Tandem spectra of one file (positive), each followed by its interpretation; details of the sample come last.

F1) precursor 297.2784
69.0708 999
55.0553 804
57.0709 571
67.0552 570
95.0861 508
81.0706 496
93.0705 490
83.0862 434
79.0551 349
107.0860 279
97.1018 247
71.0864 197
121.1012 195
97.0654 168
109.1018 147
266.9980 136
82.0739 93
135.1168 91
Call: Tentatively the lipid FA 18:1 methyl ester (C19H36O2, [M+H]+). It comes off at 0.1 min.
Assigned peaks: 135.1168 = C10H15+; 121.1012 = C9H13+; 109.1018 = C8H13+; 107.0860 = C8H11+; 97.1018 = C7H13+; 97.0654 = C6H9O+; 95.0861 = C7H11+; 93.0705 = C7H9+; 83.0862 = C6H11+; 81.0706 = C6H9+; 79.0551 = C6H7+; 71.0864 = C5H11+; 69.0708 = C5H9+; 67.0552 = C5H7+; 57.0709 = C4H9+; 55.0553 = C4H7+

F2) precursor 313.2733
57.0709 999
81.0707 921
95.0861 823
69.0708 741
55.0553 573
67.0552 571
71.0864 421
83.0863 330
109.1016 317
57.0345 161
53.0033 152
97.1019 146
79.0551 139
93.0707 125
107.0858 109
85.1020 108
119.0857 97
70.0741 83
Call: Tentatively the lipid FA 18:1;O methyl ester (C19H36O3, [M+H]+). It comes off at 0.1 min.
Assigned peaks: 119.0857 = C9H11+; 109.1016 = C8H13+; 107.0858 = C8H11+; 97.1019 = C7H13+; 95.0861 = C7H11+; 93.0707 = C7H9+; 85.1020 = C6H13+; 83.0863 = C6H11+; 81.0707 = C6H9+; 79.0551 = C6H7+; 71.0864 = C5H11+; 69.0708 = C5H9+; 67.0552 = C5H7+; 57.0709 = C4H9+; 57.0345 = C3H5O+; 55.0553 = C4H7+; 53.0033 = C3HO+

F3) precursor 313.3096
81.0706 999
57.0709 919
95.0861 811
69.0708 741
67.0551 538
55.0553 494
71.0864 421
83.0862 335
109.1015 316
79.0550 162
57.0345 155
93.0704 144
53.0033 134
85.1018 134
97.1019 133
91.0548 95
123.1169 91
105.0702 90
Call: Ion C20H41O2+, likely [M+H]+ of C20H40O2; structure open. It comes off at 0.2 min.
Assigned peaks: 123.1169 = C9H15+; 109.1015 = C8H13+; 97.1019 = C7H13+; 95.0861 = C7H11+; 93.0704 = C7H9+; 85.1018 = C6H13+; 83.0862 = C6H11+; 81.0706 = C6H9+; 79.0550 = C6H7+; 71.0864 = C5H11+; 69.0708 = C5H9+; 67.0551 = C5H7+; 57.0709 = C4H9+; 57.0345 = C3H5O+; 55.0553 = C4H7+
Chance of each structure for C20H40O2 [M+H]+: eicosanoate, CCCCCCCCCCCCCCCCCCCC(=O)O, p=11%; [3-methyl-3-(4,8,12-trimethyltridecyl)oxiran-2-yl]methanol, CC(C)CCCC(C)CCCC(C)CCCC1(C)OC1CO, p=6%; 3,7,11,15-tetramethylhexadec-2-ene-1,2-diol, CC(CCCC(C)CCCC(C)CCCC(C)C)=C(O)CO, p=4%; 1-hydroxyicosan-3-one, CCCCCCCCCCCCCCCCCC(=O)CCO, p=3%; something else, p=76%

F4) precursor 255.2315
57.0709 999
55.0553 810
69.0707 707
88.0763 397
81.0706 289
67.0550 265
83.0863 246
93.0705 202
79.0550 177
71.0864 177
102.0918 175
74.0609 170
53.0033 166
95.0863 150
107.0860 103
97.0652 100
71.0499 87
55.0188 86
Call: Best ion formula, uncertain: C16H31O2+. This spectrum alone may not be enough to confirm it. It comes off at 0.2 min.
Assigned peaks: 107.0860 = C8H11+; 97.0652 = C6H9O+; 95.0863 = C7H11+; 93.0705 = C7H9+; 83.0863 = C6H11+; 81.0706 = C6H9+; 79.0550 = C6H7+; 71.0864 = C5H11+; 71.0499 = C4H7O+; 69.0707 = C5H9+; 67.0550 = C5H7+; 57.0709 = C4H9+; 55.0553 = C4H7+; 55.0188 = C3H3O+; 53.0033 = C3HO+

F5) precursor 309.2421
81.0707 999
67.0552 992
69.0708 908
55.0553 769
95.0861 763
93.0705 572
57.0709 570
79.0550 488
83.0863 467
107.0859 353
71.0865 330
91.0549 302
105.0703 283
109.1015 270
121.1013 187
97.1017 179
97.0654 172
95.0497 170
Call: Tentatively the lipid FA 18:3;O methyl ester (C19H32O3, [M+H]+). It comes off at 0.3 min.
Assigned peaks: 121.1013 = C9H13+; 109.1015 = C8H13+; 107.0859 = C8H11+; 105.0703 = C8H9+; 97.1017 = C7H13+; 97.0654 = C6H9O+; 95.0861 = C7H11+; 95.0497 = C6H7O+; 93.0705 = C7H9+; 91.0549 = C7H7+; 83.0863 = C6H11+; 81.0707 = C6H9+; 79.0550 = C6H7+; 71.0865 = C5H11+; 69.0708 = C5H9+; 67.0552 = C5H7+; 57.0709 = C4H9+; 55.0553 = C4H7+

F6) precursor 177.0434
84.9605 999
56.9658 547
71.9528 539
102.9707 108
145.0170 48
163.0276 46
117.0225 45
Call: Probably not a sample metabolite as such: calcium adduct ion, CaC6H12NONa+. It comes off at 0.6 min.

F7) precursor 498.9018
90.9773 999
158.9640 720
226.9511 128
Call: Probably not a sample metabolite as such: salt cluster ion, C7H3O10F6Na6+. It comes off at 0.7 min.

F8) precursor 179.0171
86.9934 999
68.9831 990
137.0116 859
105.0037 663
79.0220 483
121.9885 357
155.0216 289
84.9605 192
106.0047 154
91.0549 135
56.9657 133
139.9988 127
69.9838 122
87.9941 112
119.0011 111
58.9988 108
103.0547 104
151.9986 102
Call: By mass alone: 103.0547 C8H7+, 91.0549 C7H7+. It comes off at 0.7 min.

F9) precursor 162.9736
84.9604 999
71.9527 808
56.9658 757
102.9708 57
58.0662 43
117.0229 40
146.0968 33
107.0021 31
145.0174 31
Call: Reads as inorganic or metal-containing ion. It comes off at 0.7 min.

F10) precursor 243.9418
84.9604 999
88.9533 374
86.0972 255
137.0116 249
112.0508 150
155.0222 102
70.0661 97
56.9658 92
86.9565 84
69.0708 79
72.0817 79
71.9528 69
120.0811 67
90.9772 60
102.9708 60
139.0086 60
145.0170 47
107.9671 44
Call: Unknown. It comes off at 0.7 min.

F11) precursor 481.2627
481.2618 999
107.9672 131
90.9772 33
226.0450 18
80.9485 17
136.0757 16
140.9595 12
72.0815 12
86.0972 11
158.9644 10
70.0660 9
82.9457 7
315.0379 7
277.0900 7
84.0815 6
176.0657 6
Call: By mass alone: 86.0972 C5H12N+, 72.0815 C4H10N+, 70.0660 C4H8N+. It comes off at 0.7 min.

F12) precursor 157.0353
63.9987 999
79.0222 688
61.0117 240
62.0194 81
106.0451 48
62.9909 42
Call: Best ion formula, uncertain: C4H13O2S2+. It comes off at 0.7 min.
Assigned peaks: 79.0222 = C2H7OS+ loss of C2H6OS; 62.9909 = CH3OS+ loss of C3H10OS; 61.0117 = C2H5S+ loss of C2H8O2S

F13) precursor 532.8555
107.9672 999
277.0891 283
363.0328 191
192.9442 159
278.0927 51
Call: Reads as inorganic or metal-containing ion. It comes off at 0.8 min.

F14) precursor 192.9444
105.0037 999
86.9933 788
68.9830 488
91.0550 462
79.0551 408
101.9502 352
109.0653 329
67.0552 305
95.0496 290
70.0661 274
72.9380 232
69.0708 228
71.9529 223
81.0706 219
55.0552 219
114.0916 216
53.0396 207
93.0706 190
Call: No confident match or formula. It comes off at 0.8 min.

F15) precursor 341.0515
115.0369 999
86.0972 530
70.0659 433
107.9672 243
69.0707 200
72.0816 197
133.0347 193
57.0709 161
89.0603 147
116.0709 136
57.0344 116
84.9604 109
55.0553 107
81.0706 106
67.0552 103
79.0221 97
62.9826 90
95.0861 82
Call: By mass alone: 116.0709 C5H10NO2+, 95.0861 C7H11+, 89.0603 C4H9O2+, 86.0972 C5H12N+, 81.0706 C6H9+, 72.0816 C4H10N+, 70.0659 C4H8N+, 69.0707 C5H9+. Possible markers: 86.0972 (leucine or isoleucine immonium), 70.0659 (proline immonium). It comes off at 0.8 min.

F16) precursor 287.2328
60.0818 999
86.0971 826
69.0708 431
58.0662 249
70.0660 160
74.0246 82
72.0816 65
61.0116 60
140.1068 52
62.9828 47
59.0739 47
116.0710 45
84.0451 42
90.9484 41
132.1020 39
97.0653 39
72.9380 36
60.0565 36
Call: Best ion formula, uncertain: C15H31N2O3+. Class: Carboxylic acids and derivatives. It comes off at 0.8 min.
Assigned peaks: 116.0710 = C5H10NO2+; 86.0971 = C5H12N+; 84.0451 = C4H6NO+; 74.0246 = C2H4NO2+; 72.0816 = C4H10N+; 70.0660 = C4H8N+; 69.0708 = C5H9+; 60.0818 = C3H10N+; 58.0662 = C3H8N+

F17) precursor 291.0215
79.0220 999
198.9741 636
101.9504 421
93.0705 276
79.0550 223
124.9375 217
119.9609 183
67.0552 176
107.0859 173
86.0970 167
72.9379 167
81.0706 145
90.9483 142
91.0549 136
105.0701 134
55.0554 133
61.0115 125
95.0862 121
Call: By mass alone: 86.0970 C5H12N+, 81.0706 C6H9+, 79.0550 C6H7+. Possible markers: 86.0970 (leucine or isoleucine immonium). It comes off at 0.8 min.

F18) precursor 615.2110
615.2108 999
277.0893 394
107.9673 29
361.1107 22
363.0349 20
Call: Formula candidates: C29H35N4O9S+ 0.09. It comes off at 0.9 min.

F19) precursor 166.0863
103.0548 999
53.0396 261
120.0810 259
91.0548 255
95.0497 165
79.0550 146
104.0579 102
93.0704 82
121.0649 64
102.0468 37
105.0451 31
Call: Tentatively Phenylalanine, NC(Cc1ccccc1)C(=O)O (C9H11NO2, [M+H]+). It comes off at 0.9 min.
Assigned peaks: 121.0649 = C8H9O+ loss of CH3NO; 120.0810 = C8H10N+ loss of CH2O2; 103.0548 = C8H7+ loss of CH5NO2; 95.0497 = C6H7O+ loss of C3H5NO; 93.0704 = C7H9+ loss of C2H3NO2; 91.0548 = C7H7+ loss of C2H5NO2; 79.0550 = C6H7+ loss of C3H5NO2; 53.0396 = C4H5+
Chance of each structure for C9H11NO2 [M+H]+: Phenylalanine, NC(Cc1ccccc1)C(=O)O, p=65%; something else, p=35%

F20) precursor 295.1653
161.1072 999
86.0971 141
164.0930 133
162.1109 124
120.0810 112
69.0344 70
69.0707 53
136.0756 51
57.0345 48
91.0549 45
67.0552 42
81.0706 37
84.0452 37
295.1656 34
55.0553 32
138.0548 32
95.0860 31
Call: By mass alone: 164.0930 C6H14NO4+, 120.0810 C8H10N+, 86.0971 C5H12N+, 69.0707 C5H9+, 69.0344 C4H5O+. It comes off at 0.9 min.

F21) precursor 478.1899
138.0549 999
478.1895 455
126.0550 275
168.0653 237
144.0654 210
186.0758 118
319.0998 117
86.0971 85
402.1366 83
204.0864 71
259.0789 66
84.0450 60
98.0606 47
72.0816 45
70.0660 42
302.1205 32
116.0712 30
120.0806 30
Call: By mass alone: 86.0971 C5H12N+, 84.0450 C4H6NO+. It comes off at 0.9 min.

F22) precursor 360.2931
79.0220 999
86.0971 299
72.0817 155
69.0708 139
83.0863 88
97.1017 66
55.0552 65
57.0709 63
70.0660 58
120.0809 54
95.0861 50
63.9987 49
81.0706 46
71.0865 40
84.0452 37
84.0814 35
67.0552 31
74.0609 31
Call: By mass alone: 97.1017 C7H13+, 86.0971 C5H12N+, 83.0863 C6H11+, 72.0817 C4H10N+, 70.0660 C4H8N+, 69.0708 C5H9+. Possible markers: 86.0971 (leucine or isoleucine immonium). It comes off at 0.9 min.

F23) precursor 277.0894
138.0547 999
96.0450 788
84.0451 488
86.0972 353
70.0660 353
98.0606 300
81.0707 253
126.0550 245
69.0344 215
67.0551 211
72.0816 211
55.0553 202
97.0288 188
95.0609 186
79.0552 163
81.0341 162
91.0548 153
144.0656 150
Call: By mass alone: 98.0606 C5H8NO+, 97.0288 C5H5O2+, 96.0450 C5H6NO+, 95.0609 C5H7N2+, 91.0548 C7H7+, 81.0707 C6H9+, 81.0341 C5H5O+, 72.0816 C4H10N+, 70.0660 C4H8N+, 69.0344 C4H5O+, 67.0551 C5H7+. Possible markers: 91.0548 (benzyl or tropylium), 70.0660 (proline immonium). It comes off at 0.9 min.

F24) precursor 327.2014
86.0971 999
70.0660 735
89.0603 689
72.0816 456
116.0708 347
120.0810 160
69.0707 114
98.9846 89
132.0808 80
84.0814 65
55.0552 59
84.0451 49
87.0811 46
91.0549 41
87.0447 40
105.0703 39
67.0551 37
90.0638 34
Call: By mass alone: 120.0810 C8H10N+, 116.0708 C5H10NO2+, 89.0603 C4H9O2+, 86.0971 C5H12N+, 84.0814 C5H10N+, 72.0816 C4H10N+, 70.0660 C4H8N+, 69.0707 C5H9+. Possible markers: 120.0810 (phenylalanine immonium), 89.0603 (polyethylene glycol unit), 86.0971 (leucine or isoleucine immonium). It comes off at 1.0 min.

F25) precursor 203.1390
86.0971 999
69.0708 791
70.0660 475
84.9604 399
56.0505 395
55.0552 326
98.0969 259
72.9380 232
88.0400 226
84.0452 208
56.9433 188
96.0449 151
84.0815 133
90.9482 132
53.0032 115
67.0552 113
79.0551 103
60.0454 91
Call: Best ion formula, uncertain: C9H19N2O3+. This spectrum alone may not be enough to confirm it. It comes off at 1.0 min.
Assigned peaks: 98.0969 = C6H12N+; 96.0449 = C5H6NO+; 88.0400 = C3H6NO2+; 86.0971 = C5H12N+; 84.0815 = C5H10N+; 84.0452 = C4H6NO+; 79.0551 = C6H7+; 70.0660 = C4H8N+; 69.0708 = C5H9+; 67.0552 = C5H7+; 60.0454 = C2H6NO+; 56.0505 = C3H6N+; 55.0552 = C4H7+; 53.0032 = C3HO+
Chance of each structure for C9H18N2O3 [M+H]+: Ala-Ile, CCC(C)C(NC(=O)C(C)N)C(=O)O, p=17%; Ala-Leu, CC(C)CC(NC(=O)C(C)N)C(=O)O, p=3%; something else, p=80%

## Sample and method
Sample origin: Desmonostoc muscorum
Instrument: Q Exactive Focus
Preparation in this study: SPE fractionation with n-hexane, ethyl acetate and methanol; analysed on a Q Exactive Focus.
Run details: method: Q Exactive Focus; material: cyanobacterial biomass extract; strain: LEGE 12446
Title: Desmonostoc muscorum LEGE 12446
Accession: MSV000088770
